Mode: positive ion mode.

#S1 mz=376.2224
strong (>30%): 120.081 [C8H10N+] 116.070 [C5H10NO2+]
medium (5-30%): 243.133 [C11H19N2O4+] 233.165 [C14H21N2O+] 187.143 [C9H19N2O2+] 177.054 [C10H9O3+] 121.082 103.054 [C8H7+] 86.096 [C5H12N+]
weak (<5%): 335.093 312.165 263.141 261.157 252.139 234.167 224.140 215.139 203.079 197.129 186.094 175.118 168.081 159.092 [C10H11N2+] 145.031 144.078 139.087 137.064 132.101 129.101 [C6H13N2O+] 127.086 126.129 117.050 110.071 105.070 102.056 [C4H8NO2+] 84.079
Likely formula C20H29N3O4 ([M+H]+, ion C20H30N3O4+). This scan alone may not settle the call. tR 3.1 min.
Candidates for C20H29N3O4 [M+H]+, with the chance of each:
- Leu-Phe-Pro, CC(C)CC(N)C(=O)NC(Cc1ccccc1)C(=O)N1CCCC1C(=O)O 11%
- Ile-Phe-Pro, CCC(C)C(N)C(=O)NC(Cc1ccccc1)C(=O)N1CCCC1C(=O)O 6%
- Phe-Leu-Pro, CC(C)CC(NC(=O)C(N)Cc1ccccc1)C(=O)N1CCCC1C(=O)O 4%
- Phe-Ile-Pro, CCC(C)C(NC(=O)C(N)Cc1ccccc1)C(=O)N1CCCC1C(=O)O 3%
- other 76%

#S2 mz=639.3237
strong (>30%): 440.217 323.161 [C16H23N2O5+] 313.176 [C15H25N2O5+] 295.165 [C15H23N2O4+] 293.149 [C15H21N2O4+] 265.155 [C14H21N2O3+] 263.139 [C14H19N2O3+] 120.081 [C8H10N+] 116.070 [C5H10NO2+]
medium (5-30%): 621.307 585.286 555.280 471.231 470.227 441.218 359.181 [C16H27N2O7+] 341.167 331.183 324.161 [C20H22NO3+] 314.178 296.170 294.154 282.150 281.148 [C14H21N2O4+] 280.136 279.132 [C14H19N2O4+] 266.158 264.142 253.156 [C13H21N2O3+] 251.139 [C13H19N2O3+] 218.102 [C9H16NO5+] 215.137 211.146 [C11H19N2O2+] 200.136 200.093 [C9H14NO4+] 187.144 [C9H19N2O2+]
Likely formula C30H46N4O11 ([M+H]+, ion C30H47N4O11+). tR 3.2 min.
Candidates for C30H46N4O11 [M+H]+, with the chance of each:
- CC(C)CC(NC(=O)C(NCC(=O)C(O)C(O)C(O)CO)C(C)O)C(=O)NC(Cc1ccccc1)C(=O)N1CCCC1C(=O)O (in silico) 11%
- CCC(C)C(NC(=O)C(NCC(=O)C(O)C(O)C(O)CO)C(C)O)C(=O)NC(Cc1ccccc1)C(=O)N1CCCC1C(=O)O (in silico) 6%
- other 83%

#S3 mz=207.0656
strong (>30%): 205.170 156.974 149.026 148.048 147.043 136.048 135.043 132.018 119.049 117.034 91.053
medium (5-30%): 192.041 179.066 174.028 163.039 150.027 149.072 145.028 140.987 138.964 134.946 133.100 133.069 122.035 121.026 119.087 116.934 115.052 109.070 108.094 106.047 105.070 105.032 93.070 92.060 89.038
Ion formula C11H11O4+; adduct and structure open. Some main peaks are unassigned, so the spectrum may be mixed. tR 3.2 min.

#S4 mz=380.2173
strong (>30%): 187.144 [C9H19N2O2+]
medium (5-30%): 221.127 [C12H17N2O2+] 188.146 169.136 166.089 144.121 143.118 [C7H15N2O+] 142.123 [C8H16NO+] 120.081 [C8H10N+] 110.071 [C5H8N3+] 101.070 [C4H9N2O+] 86.096 [C5H12N+]
weak (<5%): 364.215 299.178 290.209 279.172 263.144 263.107 262.097 221.100 218.097 201.106 188.071 187.089 177.054 [C10H9O3+] 167.117 [C9H15N2O+] 162.055 147.044 136.081 132.080 126.096 124.110 121.087 118.075 110.095 84.081 [C5H10N+]
[M+H]+ of C19H29N3O5; a weak lead is Thr-Ile-Phe, CCC(C)C(NC(=O)C(N)C(C)O)C(=O)NC(Cc1ccccc1)C(=O)O or something close to it. Likely class: Polypeptides. tR 3.2 min.
Candidates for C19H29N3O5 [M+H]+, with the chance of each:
- Thr-Ile-Phe, CCC(C)C(NC(=O)C(N)C(C)O)C(=O)NC(Cc1ccccc1)C(=O)O 7%
- Ile-Thr-Phe, CCC(C)C(N)C(=O)NC(C(=O)NC(Cc1ccccc1)C(=O)O)C(C)O 5%
- Leu-Thr-Phe, CC(C)CC(N)C(=O)NC(C(=O)NC(Cc1ccccc1)C(=O)O)C(C)O 4%
- Thr-Leu-Phe, CC(C)CC(NC(=O)C(N)C(C)O)C(=O)NC(Cc1ccccc1)C(=O)O 4%
- other 80%

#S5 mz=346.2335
strong (>30%): 275.146 187.144 [C9H19N2O2+] 142.122 [C8H16NO+]
medium (5-30%): 276.145 249.119 245.183 233.153 [C15H21O2+] 233.090 215.135 214.109 211.106 200.084 199.182 [C11H23N2O+] 188.149 185.073 175.121 175.046 173.134 [C13H17+] 170.064 169.132 [C9H17N2O+] 167.067 [C4H11N2O5+] 159.095 156.078 146.059 [C9H8NO+] 143.117 [C7H15N2O+] 132.102 [C6H14NO2+] 130.083 129.099 126.128 [C8H16N+] 124.114 123.079 120.079 110.069 101.072 [C4H9N2O+] 100.075 [C5H10NO+] 86.096 [C5H12N+]
Best ion formula, uncertain: C16H32N3O5+. tR 3.0 min.
Candidates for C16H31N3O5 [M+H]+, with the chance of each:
- Thr-Ile-Ile, CCC(C)C(NC(=O)C(NC(=O)C(N)C(C)O)C(C)CC)C(=O)O 23%
- Thr-Leu-Ile, CCC(C)C(NC(=O)C(CC(C)C)NC(=O)C(N)C(C)O)C(=O)O 9%
- Thr-Leu-Leu, CC(C)CC(NC(=O)C(CC(C)C)NC(=O)C(N)C(C)O)C(=O)O 7%
- Thr-Ile-Leu, CCC(C)C(NC(=O)C(N)C(C)O)C(=O)NC(CC(C)C)C(=O)O 6%
- other 55%

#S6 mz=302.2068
strong (>30%): 143.118 [C7H15N2O+] 107.050 [C7H7O+] 86.096 [C5H12N+]
medium (5-30%): 286.203 263.058 224.048 222.011 221.127 [C12H17N2O2+ (loss of C2H11NO2)] 215.120 206.117 [C12H16NO2+ (loss of C2H12N2O2)] 198.111 [C10H16NO3+] 197.054 186.131 185.072 180.100 179.034 177.055 175.122 [C11H15N2+] 171.111 167.087 167.066 156.109 155.081 [C7H11N2O2+] 154.017 150.061 146.058 145.032 144.123 136.039 [C7H6NO2+] 130.065 [C9H8N+] 122.071 [C6H8N3+] 120.078 102.055 [C4H8NO2+] 92.056 87.100 84.079
Best ion formula, uncertain: C14H28N3O4+. This scan alone may not settle the call. tR 3.1 min.
Candidates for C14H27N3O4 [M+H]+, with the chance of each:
- Gly-Leu-Ile, CCC(C)C(NC(=O)C(CC(C)C)NC(=O)CN)C(=O)O 11%
- Gly-Ile-Ile, CCC(C)C(NC(=O)C(NC(=O)CN)C(C)CC)C(=O)O 10%
- Val-Ala-Ile, CCC(C)C(NC(=O)C(C)NC(=O)C(N)C(C)C)C(=O)O 9%
- Gly-Ile-Leu, CCC(C)C(NC(=O)CN)C(=O)NC(CC(C)C)C(=O)O 6%
- Ala-Val-Ile, CCC(C)C(NC(=O)C(NC(=O)C(C)N)C(C)C)C(=O)O 4%
- other 60%

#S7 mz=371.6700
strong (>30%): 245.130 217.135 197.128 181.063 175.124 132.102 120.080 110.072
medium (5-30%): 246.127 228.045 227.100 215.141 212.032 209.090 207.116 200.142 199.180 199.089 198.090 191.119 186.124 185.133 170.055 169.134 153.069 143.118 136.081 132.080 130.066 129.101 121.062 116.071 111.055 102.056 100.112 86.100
By mass alone: 116.071 C5H10NO2+, 102.056 C4H8NO2+, 100.112 C6H14N+. tR 3.2 min.

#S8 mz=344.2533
strong (>30%): 230.150 [C10H20N3O3+] 229.154 [C11H21N2O3+] 199.180 [C11H23N2O+] 177.054 [C10H9O3+] 130.085 [C6H12NO2+] 120.081 [C8H10N+] 116.071 [C5H10NO2+] 86.096 [C5H12N+]
medium (5-30%): 342.178 298.081 293.268 252.122 247.087 238.046 229.072 215.108 213.119 202.103 201.124 [C9H17N2O3+] 197.122 196.087 188.149 187.148 [C14H19+] 185.166 [C10H21N2O+] 183.150 [C10H19N2O+] 151.035 150.063 149.060 [C9H9O2+] 145.030 132.078 [C4H10N3O2+] 131.081 [C5H11N2O2+] 118.087 [C5H12NO2+] 114.090 [C6H12NO+] 105.063 98.059 [C5H8NO+] 84.079 [C5H10N+]
Likely formula C17H33N3O4 ([M+H]+, ion C17H34N3O4+). Likely class: Polypeptides. This scan alone may not settle the call. tR 3.2 min.
Candidates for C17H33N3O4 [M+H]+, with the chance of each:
- Val-Ile-Ile, CCC(C)C(NC(=O)C(NC(=O)C(N)C(C)C)C(C)CC)C(=O)O 6%
- Val-Ile-Leu, CCC(C)C(NC(=O)C(N)C(C)C)C(=O)NC(CC(C)C)C(=O)O 4%
- other 90%

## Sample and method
Species: Mus musculus
Mass spectrometer: maXis
Study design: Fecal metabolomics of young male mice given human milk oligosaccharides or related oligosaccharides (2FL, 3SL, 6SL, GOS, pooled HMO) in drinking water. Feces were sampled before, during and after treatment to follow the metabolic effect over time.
Material: feces
Treatment stage: Post-treatment
Method: C18 reverse phase, positive ESI LC-MS/MS
Treatment: pHMO in drinking water
Time: day after treatment: d13
